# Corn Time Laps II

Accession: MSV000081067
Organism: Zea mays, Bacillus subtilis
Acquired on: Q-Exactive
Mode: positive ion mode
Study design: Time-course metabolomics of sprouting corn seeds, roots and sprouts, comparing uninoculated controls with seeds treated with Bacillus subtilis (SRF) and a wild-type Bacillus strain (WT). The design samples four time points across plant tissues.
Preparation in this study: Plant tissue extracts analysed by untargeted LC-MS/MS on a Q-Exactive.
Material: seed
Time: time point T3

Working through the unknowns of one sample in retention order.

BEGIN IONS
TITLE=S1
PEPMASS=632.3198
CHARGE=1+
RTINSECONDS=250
109.1010 37 C8H13+
151.1117 65 C10H15O+
155.1068 40 C9H15O2+
162.0221 43 C5H8NO3S+
173.1169 67 C9H17O3+
179.0485 54
187.1325 25 C10H19O3+
293.2101 100 C18H29O3+
307.2256 38 C19H31O3+
308.0918 59
END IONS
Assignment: C29H50N3O10S+; most likely C29H49N3O10S as [M+H]+. No structure assigned. Likely class: Carboxylic acids and derivatives. (p = 0.86)

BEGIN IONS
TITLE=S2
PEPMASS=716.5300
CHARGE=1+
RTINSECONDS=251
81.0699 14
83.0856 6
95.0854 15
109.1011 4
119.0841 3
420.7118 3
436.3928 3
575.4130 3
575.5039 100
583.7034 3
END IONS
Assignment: Candidate ion formulas, none certain: C39H74NO10+ (score 0.70, explains 82%). Assuming C39H74NO10+: main product ions: 575.5039 C37H67O4+, 109.1011 C8H13+, 95.0854 C7H11+, 83.0856 C6H11+, 81.0699 C6H9+.

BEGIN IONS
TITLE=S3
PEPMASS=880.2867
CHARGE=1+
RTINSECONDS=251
81.0336 2
109.0284 16 C6H5O2+
127.0389 9 C6H7O3+
145.0284 17 C9H5O2+
169.0495 15 C8H9O4+
177.0546 100 C10H9O3+
285.0750 4
303.0855 5 C16H15O6+
345.0970 8 C18H17O7+
557.1655 3
END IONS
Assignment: Tentatively COc1cc(C=CC(=O)OCC2OC(COC(C)=O)(OC3OC(COC(C)=O)C(O)C(OC(C)=O)C3OC(C)=O)C(OC(=O)C=Cc3ccc(O)c(OC)c3)C2O)ccc1O or a related isomer (C40H46O21, [M+NH4]+). Likely class: Carboxylic acids and derivatives. (p = 0.53).
Ranked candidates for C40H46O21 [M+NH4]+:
- COc1cc(C=CC(=O)OCC2OC(COC(C)=O)(OC3OC(COC(C)=O)C(OC(C)=O)C(O)C3OC(C)=O)C(OC(=O)C=Cc3ccc(O)c(OC)c3)C2O)ccc1O: 0.30
- COc1cc(C=CC(=O)OCC2OC(COC(C)=O)(OC3OC(COC(C)=O)C(O)C(OC(C)=O)C3OC(C)=O)C(OC(=O)C=Cc3ccc(O)c(OC)c3)C2O)ccc1O: 0.19
- COc1cc(C=CC(=O)OCC2OC(COC(C)=O)(OC3OC(COC(C)=O)C(OC(C)=O)C(OC(C)=O)C3O)C(OC(=O)C=Cc3ccc(O)c(OC)c3)C2O)ccc1O: 0.09
- none of these: 0.42

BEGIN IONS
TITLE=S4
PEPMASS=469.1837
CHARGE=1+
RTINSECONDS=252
133.0647 36 C9H9O+
169.0471 1
186.9451 1
319.1143 16 C15H20NaO6+ (loss of C9H10O2)
469.1832 100 C24H30NaO8+ precursor
END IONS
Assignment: Tentative composition C24H30NaO8+. (p = 0.54)

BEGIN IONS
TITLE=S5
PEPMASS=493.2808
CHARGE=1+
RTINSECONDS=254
98.0962 8 C6H12N+
119.0491 8 C8H7O+
120.0569 4 C8H8O+•
155.1180 12 C8H15N2O+
229.2025 8 C11H25N4O+
251.0701 13 C16H11O3+
265.0856 27 C17H13O3+
464.2542 9 C27H34N3O4+ (loss of CH3N)
476.2540 7 C28H34N3O4+ (loss of NH3)
493.2808 100 C28H37N4O4+ precursor
END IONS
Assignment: Tentatively O=C1C2c3cc(ccc3OC2c2ccc(O)cc2)C2CC(O)=NCCCN1CCCCNCCCN2 or a related isomer (C28H36N4O4, [M+H]+). Likely class: 2-arylbenzofuran flavonoids. (p = 0.52).
Ranked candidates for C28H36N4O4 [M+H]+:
- O=C1C2c3cc(ccc3OC2c2ccc(O)cc2)C2CC(O)=NCCCN1CCCCNCCCN2: 0.35
- O=C1CC2NCCCNCCCCN(CCCN1)C(=O)C=Cc1ccc(O)c(c1)Oc1ccc2cc1: 0.12
- O=C1CC2NCCCNCCCCN(CCCN1)C(=O)C1c3c(cccc32)OC1c1ccc(O)cc1: 0.11
- O=C1CC2NCCCCNCCCN(CCCN1)C(=O)C1c3cc2ccc3OC1c1ccc(O)cc1: 0.06
- none of these: 0.36

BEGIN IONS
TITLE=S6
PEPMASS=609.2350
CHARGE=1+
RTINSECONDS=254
131.0492 11 C9H7O+
133.0652 11 C9H9O+
161.0597 22 C10H9O2+
163.0753 9 C10H11O2+
167.0703 69 C9H11O3+
177.0546 9 C10H9O3+
181.0495 40 C9H9O4+
191.0703 62 C11H11O3+
577.2066 100 C32H33O10+ (loss of CH4O)
609.2299 34 C33H37O11+ precursor
END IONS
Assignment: Tentative composition C33H37O11+. (p = 0.51)

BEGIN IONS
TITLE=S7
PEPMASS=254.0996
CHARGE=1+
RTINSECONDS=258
86.0604 2
87.0441 55 C4H7O2+ (loss of C6H10NNaO3)
101.0597 10 C5H9O2+ (loss of C5H8NNaO3)
158.0818 2
172.0968 100 C8H14NO3+ (loss of C2H3NaO2)
186.1125 13 C9H16NO3+ (loss of CHNaO2)
194.0787 8 C8H13NNaO3+ (loss of C2H4O2)
254.0992 15 C10H17NNaO5+ precursor
END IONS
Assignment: [M+Na]+ of C10H17NO5; best candidate, uncertain: 2-[acetyl(2-acetyloxyethyl)amino]ethyl acetate, CC(=O)OCCN(CCOC(C)=O)C(C)=O. Likely class: Carboxylic acids and derivatives. (p = 0.65).
Ranked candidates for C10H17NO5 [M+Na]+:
- 2-[acetyl(2-acetyloxyethyl)amino]ethyl acetate, CC(=O)OCCN(CCOC(C)=O)C(C)=O: 0.65
- none of these: 0.35

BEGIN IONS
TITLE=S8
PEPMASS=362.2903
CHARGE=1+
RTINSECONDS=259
81.0700 65 C6H9+
109.1012 40 C8H13+
125.0961 37 C8H13O+
155.1067 33 C9H15O2+
155.1429 90 C10H19O+
173.1172 100 C9H17O3+ (loss of C10H23NO2)
189.1121 44 C9H17O4+ (loss of C10H23NO)
195.1379 35 C12H19O2+ (loss of C7H21NO3)
227.1642 80
277.2156 53 C18H29O2+ (loss of CH11NO3)
END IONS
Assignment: Tentatively the lipid FA 19:1;O3 (C19H36O5, [M+NH4]+). (p = 0.69)

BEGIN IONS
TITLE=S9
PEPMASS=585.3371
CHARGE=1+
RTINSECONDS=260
81.0700 10 C6H9+
84.0811 3
99.0441 3
102.0912 6 C5H12NO+
115.0387 5 C5H7O3+
123.1169 25 C9H15+
159.0656 27 C7H11O4+
216.1231 100 C10H18NO4+
371.2182 5 C18H31N2O6+
585.3400 35 C29H49N2O10+ precursor
END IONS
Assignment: Tentative composition C29H49N2O10+. (p = 0.58)

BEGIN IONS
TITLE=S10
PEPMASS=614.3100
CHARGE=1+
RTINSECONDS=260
168.0839 9 C9H14NS+
231.0419 6
264.1419 6 C15H22NOS+
270.1034 10 C18H12N3+
275.1985 9
296.1660 30 C19H22NO2+
307.2281 7 C19H31O3+
398.1879 32 C19H30N2O5S+•
467.2574 100 C24H39N2O5S+ (loss of C5H9NO4)
539.2784 6 C27H43N2O7S+ (loss of C2H5NO2)
END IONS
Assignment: C29H48N3O9S+; most likely C29H47N3O9S as [M+H]+. No structure assigned. Likely class: Carboxylic acids and derivatives. This ion alone may not settle the call. (p = 0.74)

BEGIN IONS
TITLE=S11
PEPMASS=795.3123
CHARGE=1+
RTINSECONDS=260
92.9752 5
147.0440 89 C9H7O2+
249.2352 6
303.0651 26 C19H11O4+
304.2700 7
335.0906 46 C20H15O5+
367.1180 100 C21H19O6+
END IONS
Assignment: Tentative composition C44H47N2O12+. (p = 0.61)

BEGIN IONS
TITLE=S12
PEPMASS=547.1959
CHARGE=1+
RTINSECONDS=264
107.0491 6 C7H7O+
119.0492 11 C8H7O+
147.0441 100 C9H7O2+
167.0703 8 C9H11O3+
229.0861 5 C14H13O3+
231.1016 7 C14H15O3+
291.1012 5 C19H15O3+
351.1231 7 C21H19O5+ (loss of C10H12O4)
368.1252 7
383.1489 38 C22H23O6+ (loss of C9H8O3)
END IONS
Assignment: C31H31O9+; most likely C31H30O9 as [M+H]+. No structure assigned. (p = 0.74)

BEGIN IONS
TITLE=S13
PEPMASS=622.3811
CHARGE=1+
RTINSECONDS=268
85.0286 18 C4H5O2+
280.2629 25 C18H34NO+
304.2637 22 C20H34NO+
394.2949 32 C23H40NO4+
406.2958 33
424.3058 100 C24H42NO5+ (loss of C6H14O7)
442.3163 30 C24H44NO6+ (loss of C6H12O6)
568.3461 13 C30H50NO9+ (loss of 3 H2O)
586.3580 45 C30H52NO10+ (loss of 2 H2O)
604.3689 49 C30H54NO11+ (loss of H2O)
END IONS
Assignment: C30H56NO12+; most likely C30H55NO12 as [M+H]+. No structure assigned. (p = 0.73)

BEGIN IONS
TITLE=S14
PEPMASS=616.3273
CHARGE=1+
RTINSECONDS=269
81.0700 8 C6H9+
224.1100 7 C12H18NOS+
231.0441 7
256.1364 38 C13H22NO2S+
277.2155 7 C18H29O2+
358.1555 22 C16H26N2O5S+•
366.2471 8
384.2589 6 C17H38NO8+
469.2730 100 C24H41N2O5S+ (loss of C5H9NO4)
541.2969 10 C27H45N2O7S+ (loss of C2H5NO2)
END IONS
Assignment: Tentative composition C29H50N3O9S+. This scan alone may not settle the call. (p = 0.68)

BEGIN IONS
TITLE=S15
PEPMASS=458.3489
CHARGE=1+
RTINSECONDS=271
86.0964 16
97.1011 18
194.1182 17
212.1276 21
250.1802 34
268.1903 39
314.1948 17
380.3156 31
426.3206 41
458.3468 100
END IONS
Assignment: Candidate ion formulas, none certain: C25H48NO6+ (score 0.73, explains 93%). If right, neutral C25H47NO6, [M+H]+. Assuming C25H48NO6+: assigned ions: 426.3206 C24H44NO5+, 380.3156 C23H42NO3+, 314.1948 C16H28NO5+, 268.1903 C15H26NO3+, 250.1802 C15H24NO2+, 212.1276 C11H18NO3+, 194.1182 C11H16NO2+, 97.1011 C7H13+, 86.0964 C5H12N+.

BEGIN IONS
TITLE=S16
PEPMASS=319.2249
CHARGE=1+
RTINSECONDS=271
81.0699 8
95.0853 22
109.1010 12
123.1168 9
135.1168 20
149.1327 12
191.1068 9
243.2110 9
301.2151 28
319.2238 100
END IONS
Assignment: Precursor loses H2O to 301.2151. Candidate ion formulas, none certain: C20H31O3+ (score 0.90, explains 83%). Assuming C20H31O3+: peaks explained: 301.2151 C20H29O2+, 243.2110 C18H27+, 191.1068 C12H15O2+, 149.1327 C11H17+, 135.1168 C10H15+, 123.1168 C9H15+, 109.1010 C8H13+, 95.0853 C7H11+, 81.0699 C6H9+. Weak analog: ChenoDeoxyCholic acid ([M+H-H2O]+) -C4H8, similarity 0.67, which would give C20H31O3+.

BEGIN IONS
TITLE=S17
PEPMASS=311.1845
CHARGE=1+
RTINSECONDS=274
83.0493 10 C5H7O+
125.0960 4 C8H13O+ (loss of C9H14O4)
153.0549 8 C8H9O3+ (loss of C9H18O2)
209.1172 100 C12H17O3+ (loss of C5H10O2)
237.1120 80 C13H17O4+ (loss of C4H10O)
255.1217 16 C13H19O5+ (loss of C4H8)
275.2003 19
293.1738 8 C17H25O4+ (loss of H2O)
293.2102 11
311.1840 7 C17H27O5+ precursor
END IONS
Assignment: C17H27O5+; most likely C17H26O5 as [M+H]+. No structure assigned. (p = 0.87)

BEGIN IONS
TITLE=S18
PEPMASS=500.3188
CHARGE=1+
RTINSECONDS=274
86.8943 3
140.0682 6 C5H11NNaO2+
167.9462 4
213.0872 4
270.3011 5
271.0904 4
338.2654 28 C18H37NNaO3+ (loss of C6H10O5)
380.2781 60
464.2978 6
500.3190 100 C24H47NNaO8+ precursor
END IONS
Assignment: C24H47NNaO8+; most likely C24H47NO8 as [M+Na]+. No structure assigned. This ion alone may not settle the call. (p = 0.90)

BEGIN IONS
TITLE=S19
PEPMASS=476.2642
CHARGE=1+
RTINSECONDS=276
81.0337 4
111.0440 3
129.0547 3
133.0648 100 C9H9O+
151.0756 4 C9H11O2+
279.1224 11 C15H19O5+ (loss of C11H19NO2)
297.1326 40 C15H21O6+ (loss of C11H17NO)
END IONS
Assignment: Tentative composition C26H38NO7+. (p = 0.52)

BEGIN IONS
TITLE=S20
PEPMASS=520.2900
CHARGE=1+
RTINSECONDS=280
83.0492 13 C5H7O+
111.0442 14 C6H7O2+
119.0858 33 C9H11+
129.0544 34 C6H9O3+
133.0649 31 C9H9O+
133.1012 24 C10H13+
135.0807 30 C9H11O+
149.0600 21 C9H9O2+
184.0739 11 C9H12O4+•
443.2067 100 C25H31O7+ (loss of C3H11NO)
END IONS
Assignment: C28H42NO8+; most likely C28H38O8 as [M+NH4]+. No structure assigned. (p = 0.78)

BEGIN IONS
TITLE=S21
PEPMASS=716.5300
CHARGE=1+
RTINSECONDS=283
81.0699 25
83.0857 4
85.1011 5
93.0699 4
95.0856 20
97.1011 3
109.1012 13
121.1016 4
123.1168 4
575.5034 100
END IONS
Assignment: Candidate ion formulas, none certain: C39H74NO10+ (score 0.67, explains 79%). Assuming C39H74NO10+: peaks explained: 575.5034 C37H67O4+, 123.1168 C9H15+, 121.1016 C9H13+, 109.1012 C8H13+, 95.0856 C7H11+, 93.0699 C7H9+, 85.1011 C6H13+, 81.0699 C6H9+.

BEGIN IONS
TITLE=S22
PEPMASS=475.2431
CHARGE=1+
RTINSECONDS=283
123.1164 5 C9H15+
148.9974 38 C2H7NaO4P+
331.2231 3
349.2350 100 C19H34NaO4+ (loss of C2H7O4P)
475.2423 18 C21H41NaO8P+ precursor
END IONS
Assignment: Tentative composition C21H41NaO8P+. (p = 0.52)

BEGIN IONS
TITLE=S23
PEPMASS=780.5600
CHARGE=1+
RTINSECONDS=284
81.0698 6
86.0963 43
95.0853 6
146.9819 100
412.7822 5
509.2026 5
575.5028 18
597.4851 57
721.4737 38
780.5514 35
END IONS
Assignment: By mass alone: 95.0853 C7H11+, 86.0963 C5H12N+, 81.0698 C6H9+.

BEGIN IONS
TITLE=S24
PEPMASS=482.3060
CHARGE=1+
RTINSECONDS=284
143.0315 8 C4H8NaO4+
206.1030 12 C8H16NO5+
207.1066 9
320.2560 19 C18H35NNaO2+ (loss of C6H10O5)
362.2666 81 C20H37NNaO3+ (loss of C4H8O4)
392.2761 6 C21H39NNaO4+ (loss of C3H6O3)
446.2871 11
446.3389 12
464.3496 30
482.3064 100 C24H45NNaO7+ precursor
END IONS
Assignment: Tentative composition C24H45NNaO7+. (p = 0.64)

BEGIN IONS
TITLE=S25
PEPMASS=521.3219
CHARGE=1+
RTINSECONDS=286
109.1012 26 C8H13+
137.0963 14 C9H13O+
155.1068 13 C9H15O2+
173.1173 27 C9H17O3+
248.1644 17 C15H22NO2+
260.1633 10 C16H22NO2+
471.2852 8 C27H39N2O5+ (loss of CH6O2)
476.3003 100 C27H42NO6+ (loss of CH3NO)
489.2949 11 C27H41N2O6+ (loss of CH4O)
521.3235 34 C28H45N2O7+ precursor
END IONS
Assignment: C28H45N2O7+; most likely C28H44N2O7 as [M+H]+. No structure assigned. (p = 0.90)

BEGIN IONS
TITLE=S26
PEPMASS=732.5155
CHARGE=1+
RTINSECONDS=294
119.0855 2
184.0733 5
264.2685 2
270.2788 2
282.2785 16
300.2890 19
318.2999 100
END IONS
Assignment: Candidate ion formulas, none certain: C39H75NO9P+ (score 0.62, explains 100%); C41H70N3O8+ (score 0.08, explains 100%). If right, neutral C39H74NO9P, [M+H]+. Assuming C39H75NO9P+: fragments: 318.2999 C18H40NO3+, 300.2890 C18H38NO2+, 282.2785 C18H36NO+, 184.0733 C5H15NO4P+.

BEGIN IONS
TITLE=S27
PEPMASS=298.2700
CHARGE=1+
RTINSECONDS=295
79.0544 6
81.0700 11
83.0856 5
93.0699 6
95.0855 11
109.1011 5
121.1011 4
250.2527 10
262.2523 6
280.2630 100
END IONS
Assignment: By mass alone: 95.0855 C7H11+, 93.0699 C7H9+, 83.0856 C6H11+, 81.0700 C6H9+, 79.0544 C6H7+.

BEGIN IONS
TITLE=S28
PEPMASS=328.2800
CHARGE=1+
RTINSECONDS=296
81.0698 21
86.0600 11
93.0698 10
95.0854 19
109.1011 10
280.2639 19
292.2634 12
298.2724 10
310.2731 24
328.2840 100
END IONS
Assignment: By mass alone: 109.1011 C8H13+, 95.0854 C7H11+, 93.0698 C7H9+, 86.0600 C4H8NO+, 81.0698 C6H9+.

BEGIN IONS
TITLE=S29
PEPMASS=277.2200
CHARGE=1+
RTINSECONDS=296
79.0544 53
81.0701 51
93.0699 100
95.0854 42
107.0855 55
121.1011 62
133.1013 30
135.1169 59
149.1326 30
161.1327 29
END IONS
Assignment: Candidate ion formulas, none certain: C15H33O2S+ (score 0.09, explains 88%).

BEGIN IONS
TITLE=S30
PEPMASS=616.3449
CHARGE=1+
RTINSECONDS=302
106.0650 7 C7H8N+
122.0599 20 C7H8NO+
140.0705 14 C7H10NO2+
152.0706 16 C8H10NO2+
170.0811 6 C8H12NO3+
188.0917 34 C8H14NO4+
220.0371 11 C7H11NO5P+
313.2729 100 C19H37O3+
514.2927 20 C26H45NO7P+ (loss of CH10O5)
532.3033 26 C26H47NO8P+ (loss of CH8O4)
END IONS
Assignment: C27H55NO12P+; most likely C27H54NO12P as [M+H]+. No structure assigned. Likely class: Glycerophospholipids. (p = 0.88).
Ranked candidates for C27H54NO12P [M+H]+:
- CCCCCCCCCCCCCCCC(=O)OCC(O)COP(=O)(O)OCCNCC1(O)OCC(O)C(O)C1O: 0.41
- CCCCCCCCCCCCCCCC(=O)OC(CO)COP(=O)(O)OCCNCC1(O)OCC(O)C(O)C1O: 0.13
- none of these: 0.46

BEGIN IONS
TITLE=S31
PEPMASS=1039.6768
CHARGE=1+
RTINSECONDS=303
86.0965 18 C5H12N+
104.1070 87 C5H14NO+
124.9998 6 C2H6O4P+
184.0733 100 C5H15NO4P+
502.3292 11
520.3397 61
END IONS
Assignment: Tentative composition C52H101N2O14P2+. Likely class: Glycerophospholipids. (p = 0.84)

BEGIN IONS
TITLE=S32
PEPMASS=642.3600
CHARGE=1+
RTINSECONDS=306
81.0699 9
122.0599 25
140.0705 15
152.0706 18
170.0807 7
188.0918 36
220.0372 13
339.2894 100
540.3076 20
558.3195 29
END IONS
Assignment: By mass alone: 152.0706 C8H10NO2+, 81.0699 C6H9+. Candidate ion formulas, none certain: C29H57NO12P+ (score 0.19, explains 100%).

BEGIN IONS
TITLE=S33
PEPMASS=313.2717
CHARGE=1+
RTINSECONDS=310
81.0700 16 C6H9+
83.0856 14 C6H11+
85.1013 22 C6H13+
95.0855 27 C7H11+
97.1011 9 C7H13+
109.1011 16 C8H13+
123.1167 6 C9H15+ (loss of C10H22O3)
257.2469 7 C16H33O2+ (loss of C3H4O)
277.2151 8
313.2728 100 C19H37O3+ precursor
END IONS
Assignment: Tentatively the lipid MG 16:0 (C19H38O4, [M+H-H2O]+). (p = 0.53)

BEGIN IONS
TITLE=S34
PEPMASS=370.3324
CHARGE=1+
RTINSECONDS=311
81.0700 17 C6H9+
95.0855 20 C7H11+
109.1012 11 C8H13+
116.1070 99 C6H14NO+
121.1011 10 C9H13+
124.0869 11
262.2525 8
280.2629 67 C18H34NO+ (loss of C4H10O2)
298.2734 70 C18H36NO2+ (loss of C4H8O)
370.3317 100 C22H44NO3+ precursor
END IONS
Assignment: Tentatively the lipid Cer 22:1;O2 (C22H43NO3, [M+H]+). (p = 0.62)
